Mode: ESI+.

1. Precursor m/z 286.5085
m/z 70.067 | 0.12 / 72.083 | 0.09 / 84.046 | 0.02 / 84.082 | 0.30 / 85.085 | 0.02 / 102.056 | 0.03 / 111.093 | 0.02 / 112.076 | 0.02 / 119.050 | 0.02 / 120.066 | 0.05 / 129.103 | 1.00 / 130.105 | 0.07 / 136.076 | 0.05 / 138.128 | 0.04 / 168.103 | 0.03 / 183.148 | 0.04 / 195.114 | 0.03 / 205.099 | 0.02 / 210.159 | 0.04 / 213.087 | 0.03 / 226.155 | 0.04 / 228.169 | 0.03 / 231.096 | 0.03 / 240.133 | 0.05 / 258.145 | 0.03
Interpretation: Fragments with one fitting formula: 84.082 C5H10N+, 72.083 C4H10N+, 70.067 C4H8N+. Often a marker: 84.082 (lysine or pipecolate immonium); isomers are possible. Observed at 47 s.

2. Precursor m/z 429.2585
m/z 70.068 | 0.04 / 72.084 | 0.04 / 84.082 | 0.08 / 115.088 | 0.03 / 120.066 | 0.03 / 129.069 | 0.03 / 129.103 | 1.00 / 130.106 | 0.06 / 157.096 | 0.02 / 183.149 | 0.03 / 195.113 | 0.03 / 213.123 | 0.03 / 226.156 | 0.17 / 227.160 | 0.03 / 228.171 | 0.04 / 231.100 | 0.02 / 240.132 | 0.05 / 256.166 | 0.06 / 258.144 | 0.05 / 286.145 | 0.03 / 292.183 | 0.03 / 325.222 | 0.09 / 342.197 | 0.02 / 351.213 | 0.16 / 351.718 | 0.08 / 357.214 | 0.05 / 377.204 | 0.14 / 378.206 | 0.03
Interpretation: Mass differences fit C6H6 to 351.213. Fragments with one fitting formula: 84.082 C5H10N+. Observed at 45 s.

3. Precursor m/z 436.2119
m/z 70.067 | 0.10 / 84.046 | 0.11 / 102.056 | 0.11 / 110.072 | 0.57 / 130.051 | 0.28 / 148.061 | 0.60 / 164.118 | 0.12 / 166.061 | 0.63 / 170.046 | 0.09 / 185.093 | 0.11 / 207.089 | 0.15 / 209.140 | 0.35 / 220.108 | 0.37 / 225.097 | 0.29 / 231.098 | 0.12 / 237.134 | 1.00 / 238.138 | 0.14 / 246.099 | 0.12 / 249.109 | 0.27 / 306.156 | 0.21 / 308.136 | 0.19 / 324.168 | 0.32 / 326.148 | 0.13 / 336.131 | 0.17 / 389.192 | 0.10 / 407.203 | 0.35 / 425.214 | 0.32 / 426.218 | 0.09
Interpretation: Fragments with one fitting formula: 102.056 C4H8NO2+, 84.046 C4H6NO+. Observed at 26 s.

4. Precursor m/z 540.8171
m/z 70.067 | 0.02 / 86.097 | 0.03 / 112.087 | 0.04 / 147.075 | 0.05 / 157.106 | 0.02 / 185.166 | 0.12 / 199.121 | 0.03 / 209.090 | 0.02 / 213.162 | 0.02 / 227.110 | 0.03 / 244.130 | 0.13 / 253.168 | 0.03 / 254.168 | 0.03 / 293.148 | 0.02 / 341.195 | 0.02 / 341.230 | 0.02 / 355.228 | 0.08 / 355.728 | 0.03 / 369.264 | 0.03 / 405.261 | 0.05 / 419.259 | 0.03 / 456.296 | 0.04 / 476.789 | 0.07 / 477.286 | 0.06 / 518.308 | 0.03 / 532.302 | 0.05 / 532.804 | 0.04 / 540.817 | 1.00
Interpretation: Fragments with one fitting formula: 86.097 C5H12N+, 70.067 C4H8N+. Often a marker: 86.097 (leucine or isoleucine immonium), 70.067 (proline immonium); isomers are possible. Observed at 46 s.

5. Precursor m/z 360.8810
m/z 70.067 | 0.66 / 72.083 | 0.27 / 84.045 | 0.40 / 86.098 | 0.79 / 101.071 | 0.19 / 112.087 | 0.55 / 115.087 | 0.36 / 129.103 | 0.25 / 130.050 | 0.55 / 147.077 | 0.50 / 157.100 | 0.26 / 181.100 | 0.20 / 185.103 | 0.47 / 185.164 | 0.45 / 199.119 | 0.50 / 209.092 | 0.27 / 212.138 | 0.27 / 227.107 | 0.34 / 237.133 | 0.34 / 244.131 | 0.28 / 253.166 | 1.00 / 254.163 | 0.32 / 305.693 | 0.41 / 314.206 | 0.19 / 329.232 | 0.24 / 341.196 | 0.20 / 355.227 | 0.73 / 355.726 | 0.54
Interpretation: Fragments with one fitting formula: 115.087 C5H11N2O+, 101.071 C4H9N2O+, 86.098 C5H12N+, 84.045 C4H6NO+. Often a marker: 86.098 (leucine or isoleucine immonium), 84.045 (glutamate or glutamine fragment); isomers are possible. Observed at 32 s.

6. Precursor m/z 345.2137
m/z 70.067 | 0.04 / 72.082 | 0.31 C4H10N+ / 84.082 | 0.14 C5H10N+ / 85.031 | 0.05 / 86.098 | 0.98 C5H12N+ / 87.059 | 0.06 / 87.099 | 0.06 / 91.040 | 0.03 / 98.062 | 0.02 / 116.034 | 0.03 / 120.081 | 0.05 C8H10N+ / 127.087 | 0.03 / 129.103 | 0.22 C6H13N2O+ / 133.061 | 1.00 C4H9N2O3+ / 134.065 | 0.04 / 145.050 | 0.05 / 155.082 | 0.04 / 163.061 | 0.03 / 175.088 | 0.02 / 183.112 | 0.03 / 185.165 | 0.94 C10H21N2O+ / 186.113 | 0.04 C9H16NO3+ / 186.169 | 0.08 / 213.159 | 0.10 C11H21N2O2+ / 226.121 | 0.03 / 229.118 | 0.25 C10H17N2O4+ / 240.171 | 0.04 / 246.144 | 0.28 C10H20N3O4+ (loss of C5H9NO)
Interpretation: C15H29N4O5+; most likely C15H28N4O5 as [M+H]+. No structure assigned. Likely class: Polypeptides. Estimated probability 0.98. Observed at 32 s.
Candidates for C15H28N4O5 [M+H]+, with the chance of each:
- Val-Leu-Asn, CC(C)CC(NC(=O)C(N)C(C)C)C(=O)NC(CC(N)=O)C(=O)O 21%
- Val-Ile-Asn, CCC(C)C(NC(=O)C(N)C(C)C)C(=O)NC(CC(N)=O)C(=O)O 8%
- other 71%

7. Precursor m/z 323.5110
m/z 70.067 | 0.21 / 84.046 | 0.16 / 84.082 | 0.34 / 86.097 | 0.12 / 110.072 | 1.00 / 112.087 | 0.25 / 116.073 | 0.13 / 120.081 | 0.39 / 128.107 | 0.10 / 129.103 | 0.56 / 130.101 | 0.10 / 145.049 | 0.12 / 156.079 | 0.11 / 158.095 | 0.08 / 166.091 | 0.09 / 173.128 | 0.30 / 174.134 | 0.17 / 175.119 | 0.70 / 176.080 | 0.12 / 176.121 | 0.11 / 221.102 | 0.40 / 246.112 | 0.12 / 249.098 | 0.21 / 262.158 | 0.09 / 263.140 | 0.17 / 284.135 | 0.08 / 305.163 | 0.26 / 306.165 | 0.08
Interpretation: Fragments with one fitting formula: 86.097 C5H12N+, 84.082 C5H10N+, 84.046 C4H6NO+. Often a marker: 84.082 (lysine or pipecolate immonium), 84.046 (glutamate or glutamine fragment); isomers are possible. Observed at 29 s.

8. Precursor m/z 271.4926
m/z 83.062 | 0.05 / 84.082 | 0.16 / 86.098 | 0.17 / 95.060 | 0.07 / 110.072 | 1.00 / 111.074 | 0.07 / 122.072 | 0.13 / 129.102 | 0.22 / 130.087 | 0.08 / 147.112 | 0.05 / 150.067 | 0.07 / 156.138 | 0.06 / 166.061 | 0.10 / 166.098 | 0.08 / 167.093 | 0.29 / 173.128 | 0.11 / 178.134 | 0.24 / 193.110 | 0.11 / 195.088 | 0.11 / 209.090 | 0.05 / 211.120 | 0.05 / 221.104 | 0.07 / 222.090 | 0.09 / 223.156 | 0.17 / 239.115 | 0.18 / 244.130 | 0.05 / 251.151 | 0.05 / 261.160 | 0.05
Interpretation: Not annotated. Observed at 34 s.

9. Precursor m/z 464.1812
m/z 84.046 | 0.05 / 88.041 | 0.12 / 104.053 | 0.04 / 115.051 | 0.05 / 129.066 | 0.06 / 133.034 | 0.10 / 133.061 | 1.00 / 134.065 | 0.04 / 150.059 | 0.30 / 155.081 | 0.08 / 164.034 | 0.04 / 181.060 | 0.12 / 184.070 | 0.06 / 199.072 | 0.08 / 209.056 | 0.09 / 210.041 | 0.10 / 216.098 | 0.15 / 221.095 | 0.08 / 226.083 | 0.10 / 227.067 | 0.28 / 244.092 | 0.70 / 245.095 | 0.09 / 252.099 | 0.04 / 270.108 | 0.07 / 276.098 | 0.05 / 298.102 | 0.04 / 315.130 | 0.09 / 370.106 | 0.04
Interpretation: Fragments with one fitting formula: 88.041 C3H6NO2+. Tentative formulas, best first: C22H30N3O6S+ 0.08. Observed at 32 s.

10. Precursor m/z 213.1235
m/z 70.067 | 1.00 / 71.070 | 0.06 / 81.047 | 0.05 / 83.063 | 0.05 / 84.046 | 0.04 / 84.082 | 0.24 C5H10N+ / 86.096 | 0.07 C5H12N+ / 91.055 | 0.05 C7H7+ / 93.045 | 0.05 C5H5N2+ / 95.062 | 0.04 / 98.063 | 0.04 / 110.072 | 0.89 / 112.085 | 0.07 / 115.087 | 0.04 / 116.071 | 0.48 C5H10NO2+ (loss of C5H7NO) / 120.084 | 0.04 / 129.103 | 0.10 C6H13N2O+ (loss of C4H4O2) / 136.074 | 0.05 C8H10NO+ (loss of C2H7NO2) / 140.079 | 0.04 / 158.099 | 0.04 / 176.118 | 0.05 / 209.131 | 0.03 / 213.122 | 0.15 precursor
Interpretation: Composition C10H17N2O3+; not identified further. Likely class: Carboxylic acids and derivatives. Estimated probability 1.00. Observed at 23 s.

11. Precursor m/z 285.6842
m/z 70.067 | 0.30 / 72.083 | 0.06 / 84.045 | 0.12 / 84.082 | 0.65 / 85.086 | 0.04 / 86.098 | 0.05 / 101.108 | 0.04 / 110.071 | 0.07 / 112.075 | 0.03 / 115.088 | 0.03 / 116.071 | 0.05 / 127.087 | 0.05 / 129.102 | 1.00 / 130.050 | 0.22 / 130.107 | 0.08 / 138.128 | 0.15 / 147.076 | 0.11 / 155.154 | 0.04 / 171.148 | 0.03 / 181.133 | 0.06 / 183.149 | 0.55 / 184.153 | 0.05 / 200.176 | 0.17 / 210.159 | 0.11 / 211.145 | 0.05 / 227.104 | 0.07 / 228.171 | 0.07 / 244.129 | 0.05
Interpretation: Fragments with one fitting formula: 84.082 C5H10N+, 84.045 C4H6NO+, 70.067 C4H8N+. Often a marker: 84.082 (lysine or pipecolate immonium), 70.067 (proline immonium); isomers are possible. Observed at 32 s.

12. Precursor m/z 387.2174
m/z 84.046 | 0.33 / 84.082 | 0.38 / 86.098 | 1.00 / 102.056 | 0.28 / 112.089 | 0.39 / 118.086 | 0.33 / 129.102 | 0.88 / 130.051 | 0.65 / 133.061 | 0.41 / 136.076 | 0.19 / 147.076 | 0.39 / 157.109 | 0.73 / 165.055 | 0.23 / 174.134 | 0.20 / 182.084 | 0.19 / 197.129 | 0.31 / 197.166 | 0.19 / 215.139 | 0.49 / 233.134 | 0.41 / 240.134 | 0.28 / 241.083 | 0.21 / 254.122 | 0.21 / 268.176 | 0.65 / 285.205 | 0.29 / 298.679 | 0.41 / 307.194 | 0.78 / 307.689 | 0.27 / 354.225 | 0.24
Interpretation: Fragments with one fitting formula: 118.086 C5H12NO2+, 102.056 C4H8NO2+, 86.098 C5H12N+, 84.082 C5H10N+, 84.046 C4H6NO+. Often a marker: 86.098 (leucine or isoleucine immonium), 84.082 (lysine or pipecolate immonium), 84.046 (glutamate or glutamine fragment); isomers are possible. Observed at 22 s.

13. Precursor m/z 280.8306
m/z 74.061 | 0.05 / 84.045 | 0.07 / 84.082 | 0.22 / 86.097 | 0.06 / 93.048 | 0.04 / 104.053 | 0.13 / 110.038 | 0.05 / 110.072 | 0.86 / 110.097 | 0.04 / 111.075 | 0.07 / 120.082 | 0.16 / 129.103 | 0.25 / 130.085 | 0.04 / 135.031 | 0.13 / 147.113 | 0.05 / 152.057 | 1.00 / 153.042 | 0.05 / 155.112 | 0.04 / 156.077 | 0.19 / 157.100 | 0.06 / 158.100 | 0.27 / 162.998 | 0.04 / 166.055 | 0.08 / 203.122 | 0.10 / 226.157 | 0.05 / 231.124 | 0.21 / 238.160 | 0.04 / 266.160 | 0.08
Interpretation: Not annotated. Observed at 24 s.

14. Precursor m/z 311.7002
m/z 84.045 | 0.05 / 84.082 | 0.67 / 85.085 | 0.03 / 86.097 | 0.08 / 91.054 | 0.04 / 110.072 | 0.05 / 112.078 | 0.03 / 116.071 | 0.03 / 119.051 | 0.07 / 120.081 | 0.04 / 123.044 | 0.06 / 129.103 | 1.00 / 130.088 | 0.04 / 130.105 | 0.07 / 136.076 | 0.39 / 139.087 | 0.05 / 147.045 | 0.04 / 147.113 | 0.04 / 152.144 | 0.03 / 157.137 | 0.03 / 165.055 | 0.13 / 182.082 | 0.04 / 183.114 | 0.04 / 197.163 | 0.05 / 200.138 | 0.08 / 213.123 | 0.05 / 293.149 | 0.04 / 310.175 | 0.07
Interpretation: Fragments with one fitting formula: 86.097 C5H12N+, 84.082 C5H10N+, 84.045 C4H6NO+. Often a marker: 84.082 (lysine or pipecolate immonium); isomers are possible. Observed at 31 s.

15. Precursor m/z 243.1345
m/z 83.062 | 0.15 C4H7N2+ / 84.046 | 0.30 C4H6NO+ / 84.082 | 0.05 C5H10N+ / 86.098 | 0.30 C5H12N+ / 93.046 | 0.05 C5H5N2+ / 95.062 | 0.05 C5H7N2+ / 110.072 | 1.00 / 111.075 | 0.12 / 122.072 | 0.05 / 132.100 | 0.08 C6H14NO2+ / 134.071 | 0.04 / 141.104 | 0.05 C7H13N2O+ / 144.045 | 0.08 C9H6NO+ (loss of C2H13NO3) / 152.080 | 0.10 / 162.056 | 0.22 C9H8NO2+ (loss of C2H11NO2) / 163.060 | 0.04 / 164.072 | 0.10 C9H10NO2+ (loss of C2H9NO2) / 166.064 | 0.09 / 167.093 | 0.05 / 171.077 | 0.06 C7H11N2O3+ (loss of C4H8O) / 178.134 | 0.10 / 179.092 | 0.10 / 179.139 | 0.04 / 197.105 | 0.06 / 207.086 | 0.05 / 223.157 | 0.06 / 225.098 | 0.10 / 234.125 | 0.14
Interpretation: Best ion formula, uncertain: C11H19N2O4+. This ion alone may not settle the call. Estimated probability 0.55. Observed at 36 s.

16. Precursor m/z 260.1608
m/z 83.062 | 0.19 C4H7N2+ / 84.046 | 1.00 C4H6NO+ / 85.031 | 0.02 / 85.048 | 0.06 / 86.098 | 0.51 C5H12N+ / 87.101 | 0.04 / 101.072 | 0.05 C4H9N2O+ / 102.057 | 0.11 / 112.089 | 0.05 / 115.085 | 0.02 / 129.065 | 0.09 C5H9N2O2+ / 130.050 | 0.02 / 132.102 | 0.48 C6H14NO2+ / 133.105 | 0.03 / 141.067 | 0.05 C6H9N2O2+ / 141.106 | 0.02 / 152.108 | 0.06 C9H14NO+ / 196.145 | 0.10 C10H18N3O+ (loss of CH2O2 + H2O) / 197.129 | 0.33 C10H17N2O2+ (loss of CH5NO2) / 198.130 | 0.06 / 242.151 | 0.29 C11H20N3O3+ (loss of H2O) / 243.133 | 0.09 C11H19N2O4+ (loss of NH3)
Interpretation: Tentatively Gln-Leu, CC(C)CC(NC(=O)C(N)CCC(N)=O)C(=O)O or a related isomer (C11H21N3O4, [M+H]+). Likely class: Carboxylic acids and derivatives. Estimated probability 0.55. Observed at 36 s.
Candidates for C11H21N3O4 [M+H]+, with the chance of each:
- Gln-Leu, CC(C)CC(NC(=O)C(N)CCC(N)=O)C(=O)O 55%
- Gln-Ile, CCC(C)C(NC(=O)C(N)CCC(N)=O)C(=O)O 5%
- other 40%

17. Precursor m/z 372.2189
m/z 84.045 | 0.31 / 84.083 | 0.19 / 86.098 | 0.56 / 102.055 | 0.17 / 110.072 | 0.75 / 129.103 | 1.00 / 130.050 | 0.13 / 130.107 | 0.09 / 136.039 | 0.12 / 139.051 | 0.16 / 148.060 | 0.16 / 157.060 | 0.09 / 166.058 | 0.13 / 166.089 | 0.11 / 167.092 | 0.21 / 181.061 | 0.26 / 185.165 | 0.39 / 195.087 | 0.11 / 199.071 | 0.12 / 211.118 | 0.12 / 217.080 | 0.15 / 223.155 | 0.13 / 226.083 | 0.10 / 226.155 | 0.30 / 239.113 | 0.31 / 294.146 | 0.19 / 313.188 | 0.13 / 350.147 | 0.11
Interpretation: Fragments with one fitting formula: 102.055 C4H8NO2+, 86.098 C5H12N+, 84.045 C4H6NO+. Often a marker: 86.098 (leucine or isoleucine immonium), 84.045 (glutamate or glutamine fragment); isomers are possible. Observed at 43 s.

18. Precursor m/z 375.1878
m/z 84.046 | 0.74 C4H6NO+ / 84.082 | 0.22 C5H10N+ / 86.098 | 0.51 C5H12N+ / 102.056 | 0.50 C4H8NO2+ / 110.072 | 0.41 C5H8N3+ / 129.103 | 0.99 C6H13N2O+ / 132.102 | 0.16 C6H14NO2+ / 139.051 | 0.31 C6H7N2O2+ / 141.101 | 0.31 C7H13N2O+ / 155.117 | 0.22 C8H15N2O+ / 157.060 | 0.38 C6H9N2O3+ / 166.051 | 0.25 C8H8NO3+ / 166.087 | 0.69 C9H12NO2+ / 181.062 | 0.99 C8H9N2O3+ / 183.113 | 0.44 C9H15N2O2+ / 187.108 | 0.42 C8H15N2O3+ / 198.087 | 0.16 C8H12N3O3+ / 199.071 | 0.68 C8H11N2O4+ / 200.141 | 0.16 / 209.056 | 0.50 / 212.092 | 0.64 C10H14NO4+ / 216.098 | 0.24 C8H14N3O4+ / 226.081 | 0.63 C9H12N3O4+ / 226.155 | 0.26 C11H20N3O2+ / 229.119 | 0.38 C10H17N2O4+ / 244.094 | 0.18 / 294.145 | 1.00 C14H20N3O4+ (loss of CH7NO3) / 295.146 | 0.15
Interpretation: Tentatively Glu-Asn-Leu, CC(C)CC(NC(=O)C(CC(N)=O)NC(=O)C(N)CCC(=O)O)C(=O)O or a related isomer (C15H26N4O7, [M+H]+). Estimated probability 0.51. Observed at 45 s.
Candidates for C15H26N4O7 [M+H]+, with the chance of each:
- Glu-Asn-Leu, CC(C)CC(NC(=O)C(CC(N)=O)NC(=O)C(N)CCC(=O)O)C(=O)O 21%
- Glu-Asn-Ile, CCC(C)C(NC(=O)C(CC(N)=O)NC(=O)C(N)CCC(=O)O)C(=O)O 7%
- other 72%

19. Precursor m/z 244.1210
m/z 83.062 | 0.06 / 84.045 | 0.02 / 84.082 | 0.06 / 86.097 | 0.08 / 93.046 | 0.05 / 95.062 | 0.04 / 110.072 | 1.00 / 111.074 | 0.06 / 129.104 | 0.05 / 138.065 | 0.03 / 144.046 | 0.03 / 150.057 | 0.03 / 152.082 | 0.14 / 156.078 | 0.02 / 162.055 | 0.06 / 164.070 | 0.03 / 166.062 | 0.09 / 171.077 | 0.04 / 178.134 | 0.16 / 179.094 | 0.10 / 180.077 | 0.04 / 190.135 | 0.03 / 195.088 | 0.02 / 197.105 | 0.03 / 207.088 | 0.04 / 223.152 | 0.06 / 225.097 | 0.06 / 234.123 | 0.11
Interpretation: Fragments with one fitting formula: 86.097 C5H12N+, 84.082 C5H10N+. Observed at 35 s.

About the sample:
Source given for the study: food metagenome
Acquired on: maXis
Preparation in this study: Ethanol extraction of food samples; C18 reversed-phase UHPLC, Bruker maXis Impact QTOF, positive-mode data-dependent LC-MS/MS.
Study design: Grain, plant, animal-feed and complex food samples from the Global FoodOmics project were profiled by untargeted LC-MS/MS. The design is a survey of many different foods with no intervention.
Sample: food description: herbed goat cheese; method: C18 RP-UHPLC, positive mode LC-MS/MS, Bruker maXis Impact; material: Cheese_goat_soft_not_bloomy; extract: ethanol
Title: GFOP - Food - Plate22 grain complex
